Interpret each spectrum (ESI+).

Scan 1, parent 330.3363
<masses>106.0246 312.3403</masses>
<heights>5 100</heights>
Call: Ion formula probably C20H44NO2+. Some main peaks are unassigned, so the spectrum may be mixed. It comes off at 71.7 min. CE 35.

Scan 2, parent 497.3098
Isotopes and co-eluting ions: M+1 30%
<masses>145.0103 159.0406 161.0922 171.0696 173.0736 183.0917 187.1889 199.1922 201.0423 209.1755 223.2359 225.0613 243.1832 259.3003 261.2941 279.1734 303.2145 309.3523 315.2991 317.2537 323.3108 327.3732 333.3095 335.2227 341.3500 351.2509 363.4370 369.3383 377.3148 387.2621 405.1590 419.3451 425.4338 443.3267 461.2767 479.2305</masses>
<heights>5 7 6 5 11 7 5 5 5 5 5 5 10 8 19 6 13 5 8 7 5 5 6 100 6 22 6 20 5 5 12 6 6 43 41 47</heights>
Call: Ion formula probably C27H45O8+. Some main peaks are unassigned, so the spectrum may be mixed. It comes off at 71.9 min. CE 35.

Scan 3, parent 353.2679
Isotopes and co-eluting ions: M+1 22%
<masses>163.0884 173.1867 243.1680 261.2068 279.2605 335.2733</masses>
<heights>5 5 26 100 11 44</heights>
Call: Ion formula probably C21H37O4+. It comes off at 71.9 min. CE 35.
Fragment ions: 261.2068: C14H29O4+ (loss of C7H8)

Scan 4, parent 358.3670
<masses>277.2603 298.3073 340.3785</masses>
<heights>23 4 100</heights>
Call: Ion formula probably C22H48NO2+. A better scan would help confirm this. Some main peaks are unassigned, so the spectrum may be mixed. It comes off at 72.1 min. CE 35.

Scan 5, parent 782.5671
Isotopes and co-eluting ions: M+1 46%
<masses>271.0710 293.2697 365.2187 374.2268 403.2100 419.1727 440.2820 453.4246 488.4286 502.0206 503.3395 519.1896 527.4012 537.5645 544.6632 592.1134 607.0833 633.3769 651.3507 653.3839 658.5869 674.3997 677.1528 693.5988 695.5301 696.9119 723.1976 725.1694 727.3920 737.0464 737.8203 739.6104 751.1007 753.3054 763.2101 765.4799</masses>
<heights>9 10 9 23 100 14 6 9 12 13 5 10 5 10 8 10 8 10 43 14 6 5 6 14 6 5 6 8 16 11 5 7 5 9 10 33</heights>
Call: Ion formula probably C44H81NO8P+. A better scan would help confirm this. It comes off at 74.1 min. CE 35.

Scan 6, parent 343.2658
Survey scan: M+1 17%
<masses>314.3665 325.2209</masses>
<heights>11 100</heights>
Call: Ion formula probably C20H39O2S+. A better scan would help confirm this. Some main peaks are unassigned, so the spectrum may be mixed. It comes off at 74.6 min. CE 35.

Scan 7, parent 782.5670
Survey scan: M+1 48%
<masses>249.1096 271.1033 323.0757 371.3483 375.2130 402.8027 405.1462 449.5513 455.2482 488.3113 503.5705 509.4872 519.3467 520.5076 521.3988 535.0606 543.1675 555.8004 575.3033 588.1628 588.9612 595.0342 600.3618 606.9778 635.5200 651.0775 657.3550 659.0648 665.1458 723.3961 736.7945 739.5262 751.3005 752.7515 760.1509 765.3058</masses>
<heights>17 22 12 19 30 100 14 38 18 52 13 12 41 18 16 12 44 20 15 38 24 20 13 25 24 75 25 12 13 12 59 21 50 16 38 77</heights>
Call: Ion formula probably C44H81NO8P+. A better scan would help confirm this. Some main peaks are unassigned, so the spectrum may be mixed. It comes off at 75.0 min. CE 35.

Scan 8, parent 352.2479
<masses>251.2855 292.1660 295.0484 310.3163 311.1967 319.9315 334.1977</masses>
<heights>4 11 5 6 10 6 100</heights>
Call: Ion formula probably C20H34NO4+. Some main peaks are unassigned, so the spectrum may be mixed. It comes off at 75.4 min. CE 35.

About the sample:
Listed for the study as a whole: Petroselinum crispum, blank sample
Acquired on: LTQ-FT (Thermo Fisher Scientific)
Run details: organism: Petroselinum crispum; tissue: shoot; cultivar: Paramount; treatment: greenhouse grown, 15N labeled
Title: LC-MS analysis of parsley
